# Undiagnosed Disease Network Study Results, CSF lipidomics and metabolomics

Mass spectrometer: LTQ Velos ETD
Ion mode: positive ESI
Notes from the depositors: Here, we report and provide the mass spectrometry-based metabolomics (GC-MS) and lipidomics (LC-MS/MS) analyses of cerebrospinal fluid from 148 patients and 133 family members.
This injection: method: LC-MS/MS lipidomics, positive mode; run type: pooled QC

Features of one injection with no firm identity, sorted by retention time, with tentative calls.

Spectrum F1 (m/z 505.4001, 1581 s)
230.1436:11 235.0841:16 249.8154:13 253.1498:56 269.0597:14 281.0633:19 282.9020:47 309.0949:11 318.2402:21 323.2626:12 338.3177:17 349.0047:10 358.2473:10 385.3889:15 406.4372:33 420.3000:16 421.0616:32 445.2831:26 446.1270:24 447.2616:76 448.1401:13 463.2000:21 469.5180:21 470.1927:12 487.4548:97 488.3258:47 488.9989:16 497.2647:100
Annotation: Tentative composition C30H53N2O4+. A better scan would help confirm this. Much of the strong signal is not assigned to this ion.

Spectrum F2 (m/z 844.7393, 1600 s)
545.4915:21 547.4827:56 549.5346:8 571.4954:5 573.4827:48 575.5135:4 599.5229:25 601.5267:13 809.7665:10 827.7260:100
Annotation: Ion formula C53H98NO6+; adduct and structure open.

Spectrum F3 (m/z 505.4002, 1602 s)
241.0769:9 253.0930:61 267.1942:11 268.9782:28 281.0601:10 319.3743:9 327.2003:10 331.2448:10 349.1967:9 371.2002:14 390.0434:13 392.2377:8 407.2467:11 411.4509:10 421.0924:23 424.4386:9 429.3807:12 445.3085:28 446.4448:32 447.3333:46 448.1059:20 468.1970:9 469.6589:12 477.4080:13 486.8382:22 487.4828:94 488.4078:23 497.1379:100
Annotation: Tentative composition C30H53N2O4+. A better scan would help confirm this.

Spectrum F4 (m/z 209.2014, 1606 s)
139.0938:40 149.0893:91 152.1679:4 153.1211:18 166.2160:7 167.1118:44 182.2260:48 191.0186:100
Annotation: Tentative composition C13H25N2+. A better scan would help confirm this. Much of the strong signal is not assigned to this ion.

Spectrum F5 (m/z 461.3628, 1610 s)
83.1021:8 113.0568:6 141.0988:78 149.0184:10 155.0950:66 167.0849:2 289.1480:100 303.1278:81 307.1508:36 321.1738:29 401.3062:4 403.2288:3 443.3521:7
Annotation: Tentative composition C29H49O4+. A better scan would help confirm this. Much of the strong signal is not assigned to this ion.

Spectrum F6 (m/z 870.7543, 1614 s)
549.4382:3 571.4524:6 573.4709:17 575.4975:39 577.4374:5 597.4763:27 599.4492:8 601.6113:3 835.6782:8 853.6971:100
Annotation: Tentative composition C55H100NO6+. Much of the strong signal is not assigned to this ion.

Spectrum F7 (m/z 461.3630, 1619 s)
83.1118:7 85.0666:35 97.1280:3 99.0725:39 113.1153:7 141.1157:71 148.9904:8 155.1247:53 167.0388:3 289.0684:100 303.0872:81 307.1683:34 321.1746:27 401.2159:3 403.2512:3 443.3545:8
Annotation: Tentative composition C29H49O4+. This ion alone may not settle the call. Much of the strong signal is not assigned to this ion.

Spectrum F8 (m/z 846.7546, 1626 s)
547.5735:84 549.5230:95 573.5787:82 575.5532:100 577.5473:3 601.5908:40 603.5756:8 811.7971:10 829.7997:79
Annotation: Tentative composition C53H100NO6+.
